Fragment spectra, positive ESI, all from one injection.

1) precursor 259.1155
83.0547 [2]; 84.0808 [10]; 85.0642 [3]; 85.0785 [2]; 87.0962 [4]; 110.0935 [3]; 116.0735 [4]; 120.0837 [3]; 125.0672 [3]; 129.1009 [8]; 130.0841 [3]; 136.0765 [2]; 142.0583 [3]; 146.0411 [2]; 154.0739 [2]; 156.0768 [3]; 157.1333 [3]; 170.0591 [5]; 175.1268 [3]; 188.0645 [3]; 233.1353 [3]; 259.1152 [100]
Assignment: Low-mass fragments fit 84.0808 C5H10N+. Formula: undetermined. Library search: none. RT = 119 s

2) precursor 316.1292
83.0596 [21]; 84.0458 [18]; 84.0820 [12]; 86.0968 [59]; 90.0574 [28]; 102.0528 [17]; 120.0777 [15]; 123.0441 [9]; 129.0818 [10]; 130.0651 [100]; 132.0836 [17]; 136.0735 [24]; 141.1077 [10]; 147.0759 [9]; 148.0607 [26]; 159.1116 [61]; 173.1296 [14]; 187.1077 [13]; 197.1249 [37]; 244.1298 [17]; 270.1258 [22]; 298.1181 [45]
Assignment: C16H18N3O4+; most likely C16H17N3O4 as [M+H]+. No structure assigned. Confidence 0.79. RT = 118 s.
Possible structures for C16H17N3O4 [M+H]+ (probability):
  6% PyroGlu-Trp, O=C1CCC(C(=O)NC(Cc2c[nH]c3ccccc23)C(=O)O)N1
  4% Oidioperazine D, C=C1N=C(O)C(Cc2c[nH]c3ccccc23)(OC)N(OC)C1=O
  90% none of these
Annotated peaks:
  m/z 83.0596 C4H7N2+
  m/z 86.0968 C5H12N+
  m/z 123.0441 C7H7O2+
  m/z 130.0651 C9H8N+
  m/z 147.0759 C5H11N2O3+
  m/z 148.0607 C5H10NO4+
  m/z 298.1181 C16H16N3O3+ (loss of H2O)

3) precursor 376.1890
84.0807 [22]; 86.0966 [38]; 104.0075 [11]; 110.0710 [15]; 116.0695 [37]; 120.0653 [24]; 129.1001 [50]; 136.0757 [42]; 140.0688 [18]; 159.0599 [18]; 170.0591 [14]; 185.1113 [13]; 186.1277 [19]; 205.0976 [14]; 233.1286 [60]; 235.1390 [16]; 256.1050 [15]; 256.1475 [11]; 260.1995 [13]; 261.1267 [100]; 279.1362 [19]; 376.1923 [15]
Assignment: C16H30N3O5S+; most likely C16H29N3O5S as [M+H]+. No structure assigned. This scan alone may not settle the call. Confidence 0.71. RT = 119 s.
Annotated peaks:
  m/z 84.0807 C5H10N+
  m/z 86.0966 C5H12N+
  m/z 110.0710 C5H8N3+
  m/z 116.0695 C5H10NO2+
  m/z 120.0653 C4H10NO3+
  m/z 136.0757 C8H10NO+
  m/z 186.1277 C13H16N+
  m/z 205.0976 C11H13N2O2+
  m/z 233.1286 C13H17N2O2+
  m/z 235.1390 C14H21NS+•
  m/z 256.1050 C11H16N2O5+•
  m/z 256.1475 C12H22N3OS+
  m/z 261.1267 C11H21N2O3S+
  m/z 279.1362 C11H23N2O4S+ (loss of C5H7NO)
  m/z 376.1923 C16H30N3O5S+ precursor

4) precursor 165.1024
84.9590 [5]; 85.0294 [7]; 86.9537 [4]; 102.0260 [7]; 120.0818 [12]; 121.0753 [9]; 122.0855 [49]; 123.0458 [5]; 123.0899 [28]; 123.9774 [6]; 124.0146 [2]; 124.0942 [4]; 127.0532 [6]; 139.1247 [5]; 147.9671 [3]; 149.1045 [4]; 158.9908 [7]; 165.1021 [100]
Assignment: Best ion formula, uncertain: C9H13N2O+. This scan alone may not settle the call. RT = 119 s

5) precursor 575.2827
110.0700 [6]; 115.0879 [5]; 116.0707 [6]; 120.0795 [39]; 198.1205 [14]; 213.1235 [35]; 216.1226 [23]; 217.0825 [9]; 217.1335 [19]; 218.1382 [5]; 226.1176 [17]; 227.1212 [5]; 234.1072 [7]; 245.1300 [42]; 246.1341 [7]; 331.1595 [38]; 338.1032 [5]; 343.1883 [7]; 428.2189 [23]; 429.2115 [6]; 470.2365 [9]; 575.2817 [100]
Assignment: Composition C27H39N6O8+; not identified further. Confidence 0.91. RT = 121 s.
Annotated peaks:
  m/z 110.0700 C5H8N3+
  m/z 116.0707 C5H10NO2+
  m/z 120.0795 C8H10N+
  m/z 213.1235 C10H17N2O3+
  m/z 217.1335 C13H17N2O+
  m/z 226.1176 C10H16N3O3+
  m/z 234.1072 C8H16N3O5+
  m/z 331.1595 C13H23N4O6+
  m/z 429.2115 C22H29N4O5+
  m/z 470.2365 C24H32N5O5+
  m/z 575.2817 C27H39N6O8+ precursor

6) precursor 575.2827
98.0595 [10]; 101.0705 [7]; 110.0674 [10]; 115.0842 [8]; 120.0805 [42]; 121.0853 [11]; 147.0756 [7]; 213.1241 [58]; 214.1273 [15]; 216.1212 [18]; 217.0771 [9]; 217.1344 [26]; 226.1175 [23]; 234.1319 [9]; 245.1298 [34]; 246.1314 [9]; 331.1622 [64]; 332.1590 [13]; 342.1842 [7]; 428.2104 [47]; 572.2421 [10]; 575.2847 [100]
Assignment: Low-mass fragments fit 147.0756 C5H11N2O3+, 120.0805 C8H10N+, 101.0705 C4H9N2O+. Formula: undetermined. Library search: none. RT = 118 s

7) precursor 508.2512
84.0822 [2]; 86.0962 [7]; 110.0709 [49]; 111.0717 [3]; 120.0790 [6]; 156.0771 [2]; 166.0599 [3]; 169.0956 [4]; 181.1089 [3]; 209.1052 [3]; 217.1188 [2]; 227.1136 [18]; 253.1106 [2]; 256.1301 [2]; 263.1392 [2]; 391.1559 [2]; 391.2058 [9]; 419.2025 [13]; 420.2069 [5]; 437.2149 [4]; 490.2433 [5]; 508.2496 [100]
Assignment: C22H34N7O7+; most likely C22H33N7O7 as [M+H]+. No structure assigned. Likely class: Polypeptides. Confidence 0.89. RT = 119 s.
Possible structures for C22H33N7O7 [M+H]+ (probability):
  21% CCC(C)C(NC(=O)CNC(=O)C1CCC(=O)N1)C(=O)NC(Cc1cnc[nH]1)C(=O)NC(C)C(=O)O (in silico)
  79% none of these
Annotated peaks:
  m/z 86.0962 C5H12N+
  m/z 110.0709 C5H8N3+
  m/z 166.0599 C7H8N3O2+
  m/z 227.1136 C9H15N4O3+
  m/z 263.1392 C14H19N2O3+
  m/z 391.2058 C18H27N6O4+
  m/z 419.2025 C19H27N6O5+ (loss of C3H7NO2)
  m/z 508.2496 C22H34N7O7+ precursor

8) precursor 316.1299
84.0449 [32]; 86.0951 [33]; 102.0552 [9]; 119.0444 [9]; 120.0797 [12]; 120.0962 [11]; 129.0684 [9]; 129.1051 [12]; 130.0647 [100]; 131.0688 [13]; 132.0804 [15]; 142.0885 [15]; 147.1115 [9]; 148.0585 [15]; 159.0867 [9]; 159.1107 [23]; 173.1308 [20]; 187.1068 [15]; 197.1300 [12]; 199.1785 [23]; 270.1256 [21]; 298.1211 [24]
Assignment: Composition C16H18N3O4+; not identified further. This scan alone may not settle the call. RT = 118 s

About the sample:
Source given for the study: Homo sapiens
Mass spectrometer: maXis
Preparation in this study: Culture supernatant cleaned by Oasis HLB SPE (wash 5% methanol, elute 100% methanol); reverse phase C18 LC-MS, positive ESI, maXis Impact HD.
Material: culture supernatant
Strain: Streptococcus sp. ACS2
Medium: tryptic soy broth
Extract: SPE, 100% methanol elution
Method: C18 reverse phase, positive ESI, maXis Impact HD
Setting: aerobic
Study: HMP cultures full set
Repository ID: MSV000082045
